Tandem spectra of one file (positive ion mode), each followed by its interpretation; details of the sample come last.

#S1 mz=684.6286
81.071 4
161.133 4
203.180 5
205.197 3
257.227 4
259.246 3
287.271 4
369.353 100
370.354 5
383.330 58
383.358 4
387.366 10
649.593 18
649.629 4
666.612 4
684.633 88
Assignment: C45H82NO3+; most likely C45H78O3 as [M+NH4]+. No structure assigned. Class: Steroids and steroid derivatives. RT = 600 s.
Peak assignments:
684.633 C45H82NO3+ precursor
649.593 C45H77O2+
383.330 C27H43O+
369.353 C27H45+
257.227 C19H29+
203.180 C15H23+

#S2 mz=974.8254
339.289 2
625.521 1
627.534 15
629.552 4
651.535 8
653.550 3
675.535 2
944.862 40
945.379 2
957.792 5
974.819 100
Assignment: Best ion formula, uncertain: C63H108NO6+. RT = 627 s

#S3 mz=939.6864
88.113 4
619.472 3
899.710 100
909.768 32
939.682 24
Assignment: Best ion formula, uncertain: C59H96KO6+. RT = 596 s.
Peak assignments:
939.682 C59H96KO6+ precursor
899.710 C59H95O6+

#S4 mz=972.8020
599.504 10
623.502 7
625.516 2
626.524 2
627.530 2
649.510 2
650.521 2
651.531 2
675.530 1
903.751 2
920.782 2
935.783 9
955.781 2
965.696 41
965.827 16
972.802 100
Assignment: The ion is C63H106NO6+. RT = 602 s

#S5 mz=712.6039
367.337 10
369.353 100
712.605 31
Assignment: Tentatively the lipid CE 22:7 (C49H74O2, [M+NH4]+). RT = 623 s.
Peak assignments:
712.605 C49H78NO2+ precursor
369.353 C27H45+
367.337 C27H43+

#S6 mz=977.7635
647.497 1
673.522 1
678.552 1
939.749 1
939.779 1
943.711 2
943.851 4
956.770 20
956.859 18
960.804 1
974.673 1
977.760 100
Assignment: Best ion formula, uncertain: C63H102NaO6+. This ion alone may not settle the call. RT = 619 s

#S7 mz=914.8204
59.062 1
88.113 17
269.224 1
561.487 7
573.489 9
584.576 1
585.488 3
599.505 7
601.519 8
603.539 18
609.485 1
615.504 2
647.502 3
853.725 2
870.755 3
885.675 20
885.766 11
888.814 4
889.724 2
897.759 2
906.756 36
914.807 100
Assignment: Best ion formula, uncertain: C58H108NO6+. RT = 601 s.
Peak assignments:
914.807 C58H108NO6+ precursor
870.755 C55H100NO6+
615.504 C39H67O5+
603.539 C39H71O4+
601.519 C39H69O4+
599.505 C39H67O4+
585.488 C38H65O4+
573.489 C37H65O4+
561.487 C36H65O4+

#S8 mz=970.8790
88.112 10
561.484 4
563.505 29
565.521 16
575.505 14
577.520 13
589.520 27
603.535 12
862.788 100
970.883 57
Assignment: Best ion formula, uncertain: C62H116NO6+. A better scan would help confirm this. RT = 635 s.
Peak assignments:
970.883 C62H116NO6+ precursor
862.788 C54H104NO6+
603.535 C39H71O4+
589.520 C38H69O4+
577.520 C37H69O4+
575.505 C37H67O4+
565.521 C36H69O4+
563.505 C36H67O4+

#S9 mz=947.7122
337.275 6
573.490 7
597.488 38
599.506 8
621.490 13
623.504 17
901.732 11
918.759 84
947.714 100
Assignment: Best ion formula, uncertain: C61H96NaO6+. A better scan would help confirm this. RT = 592 s

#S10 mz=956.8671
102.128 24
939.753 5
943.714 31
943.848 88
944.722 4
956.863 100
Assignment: Best ion formula, uncertain: C61H114NO6+. A better scan would help confirm this. RT = 619 s

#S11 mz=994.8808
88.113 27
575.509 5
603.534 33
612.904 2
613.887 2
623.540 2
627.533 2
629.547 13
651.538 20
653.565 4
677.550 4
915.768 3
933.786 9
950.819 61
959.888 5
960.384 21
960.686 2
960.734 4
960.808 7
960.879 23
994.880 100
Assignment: Best ion formula, uncertain: C64H116NO6+. RT = 629 s.
Peak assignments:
994.880 C64H116NO6+ precursor
950.819 C61H108NO6+
651.538 C43H71O4+
629.547 C41H73O4+
603.534 C39H71O4+

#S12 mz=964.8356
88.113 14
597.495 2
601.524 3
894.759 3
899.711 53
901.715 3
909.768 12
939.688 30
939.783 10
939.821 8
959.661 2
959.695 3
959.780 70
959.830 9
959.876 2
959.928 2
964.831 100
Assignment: Best ion formula, uncertain: C62H110NO6+. Much of the strong signal is not assigned to this ion. RT = 596 s

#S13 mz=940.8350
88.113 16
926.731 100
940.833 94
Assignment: Best ion formula, uncertain: C60H110NO6+. RT = 604 s

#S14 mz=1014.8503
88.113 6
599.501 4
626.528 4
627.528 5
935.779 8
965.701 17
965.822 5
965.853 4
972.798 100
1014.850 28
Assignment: Best ion formula, uncertain: C66H112NO6+. A better scan would help confirm this. RT = 602 s.
Peak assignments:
1014.850 C66H112NO6+ precursor
972.798 C63H106NO6+
935.779 C64H103O4+
599.501 C39H67O4+

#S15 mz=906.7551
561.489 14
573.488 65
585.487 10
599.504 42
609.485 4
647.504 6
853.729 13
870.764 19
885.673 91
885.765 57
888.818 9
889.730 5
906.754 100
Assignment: Best ion formula, uncertain: C58H100NO6+. RT = 601 s

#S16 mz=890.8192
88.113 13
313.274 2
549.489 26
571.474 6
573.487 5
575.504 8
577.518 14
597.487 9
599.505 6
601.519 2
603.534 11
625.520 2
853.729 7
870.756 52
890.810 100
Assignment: Best ion formula, uncertain: C56H108NO6+. RT = 611 s

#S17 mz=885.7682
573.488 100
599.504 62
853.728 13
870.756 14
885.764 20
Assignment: Best ion formula, uncertain: C55H101N2O6+. This ion alone may not settle the call. RT = 601 s

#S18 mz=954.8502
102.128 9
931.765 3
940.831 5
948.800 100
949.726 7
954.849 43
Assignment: Best ion formula, uncertain: C61H112NO6+. Much of the strong signal is not assigned to this ion. RT = 604 s

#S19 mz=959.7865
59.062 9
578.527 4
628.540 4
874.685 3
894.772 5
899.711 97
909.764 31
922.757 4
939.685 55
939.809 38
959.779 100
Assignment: Best ion formula, uncertain: C61H103N2O6+. This ion alone may not settle the call. RT = 596 s.
Peak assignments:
959.779 C61H103N2O6+ precursor
909.764 C57H101N2O6+
899.711 C59H95O6+

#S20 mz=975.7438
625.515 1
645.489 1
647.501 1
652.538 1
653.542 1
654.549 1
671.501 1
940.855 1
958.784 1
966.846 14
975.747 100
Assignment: The ion is C63H100NaO6+. This ion alone may not settle the call. RT = 609 s

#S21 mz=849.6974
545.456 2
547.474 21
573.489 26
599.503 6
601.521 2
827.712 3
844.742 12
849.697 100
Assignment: Best ion formula, uncertain: C53H94NaO6+. RT = 598 s

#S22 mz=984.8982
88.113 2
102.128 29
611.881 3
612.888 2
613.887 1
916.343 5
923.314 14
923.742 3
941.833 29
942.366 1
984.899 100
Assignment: Best ion formula, uncertain: C63H118NO6+. A better scan would help confirm this. RT = 631 s

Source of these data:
Sample origin: Mus musculus
Preparation in this study: Plasma from 10-month-old offspring analysed by untargeted QTOF LC-MS; pooled plasma, experiment pool and lipid standard runs included.
Treatment: maternal Western diet plus BPA
Time: 10 months
Material: plasma
Project: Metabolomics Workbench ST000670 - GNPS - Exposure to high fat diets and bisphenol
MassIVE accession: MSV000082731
